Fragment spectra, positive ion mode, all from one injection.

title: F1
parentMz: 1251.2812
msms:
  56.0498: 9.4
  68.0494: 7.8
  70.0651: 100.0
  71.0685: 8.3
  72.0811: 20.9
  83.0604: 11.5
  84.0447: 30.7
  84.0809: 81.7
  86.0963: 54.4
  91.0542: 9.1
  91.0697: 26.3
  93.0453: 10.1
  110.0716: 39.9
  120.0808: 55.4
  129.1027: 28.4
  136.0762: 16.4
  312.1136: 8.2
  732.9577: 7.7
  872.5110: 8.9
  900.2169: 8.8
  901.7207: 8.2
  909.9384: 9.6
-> Small ions: 129.1027 C6H13N2O+, 110.0716 C5H8N3+, 91.0542 C7H7+, 86.0963 C5H12N+, 84.0809 C5H10N+, 84.0447 C4H6NO+, 83.0604 C4H7N2+, 72.0811 C4H10N+, 70.0651 C4H8N+, 68.0494 C4H6N+, 56.0498 C3H6N+. Formula: undetermined. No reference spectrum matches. It comes off at 5.6 min.

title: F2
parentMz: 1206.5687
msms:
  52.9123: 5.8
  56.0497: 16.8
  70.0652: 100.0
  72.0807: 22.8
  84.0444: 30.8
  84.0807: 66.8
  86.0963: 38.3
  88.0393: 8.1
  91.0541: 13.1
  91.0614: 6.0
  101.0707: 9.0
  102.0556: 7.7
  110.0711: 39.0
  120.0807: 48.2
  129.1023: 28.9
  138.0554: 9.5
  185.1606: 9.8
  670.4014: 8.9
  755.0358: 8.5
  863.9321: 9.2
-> Small ions: 138.0554 C7H8NO2+, 129.1023 C6H13N2O+, 110.0711 C5H8N3+, 101.0707 C4H9N2O+, 91.0541 C7H7+, 88.0393 C3H6NO2+, 86.0963 C5H12N+, 84.0807 C5H10N+, 84.0444 C4H6NO+, 72.0807 C4H10N+, 70.0652 C4H8N+, 56.0497 C3H6N+. Formula: undetermined. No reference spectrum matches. It comes off at 5.6 min.

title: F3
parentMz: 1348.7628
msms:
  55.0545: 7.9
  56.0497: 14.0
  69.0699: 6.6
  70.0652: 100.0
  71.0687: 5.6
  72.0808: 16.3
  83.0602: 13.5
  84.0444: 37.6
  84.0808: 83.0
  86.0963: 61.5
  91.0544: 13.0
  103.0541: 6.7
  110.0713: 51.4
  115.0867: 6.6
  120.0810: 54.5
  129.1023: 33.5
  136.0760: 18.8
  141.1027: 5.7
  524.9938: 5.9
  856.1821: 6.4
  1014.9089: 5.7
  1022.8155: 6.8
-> Small ions: 141.1027 C7H13N2O+, 136.0760 C8H10NO+, 129.1023 C6H13N2O+, 115.0867 C5H11N2O+, 110.0713 C5H8N3+, 103.0541 C8H7+, 91.0544 C7H7+, 86.0963 C5H12N+, 84.0808 C5H10N+, 84.0444 C4H6NO+, 83.0602 C4H7N2+, 72.0808 C4H10N+, 70.0652 C4H8N+, 69.0699 C5H9+, 56.0497 C3H6N+, 55.0545 C4H7+. Formula: undetermined. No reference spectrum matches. It comes off at 5.6 min.

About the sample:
Organism: Mus musculus
Mass spectrometer: Q Exactive
Extract: 70% methanol
Material: blood serum
Title: BAAT knockout mouse metabolome
Tags: Mouse, bile acid, BAAT
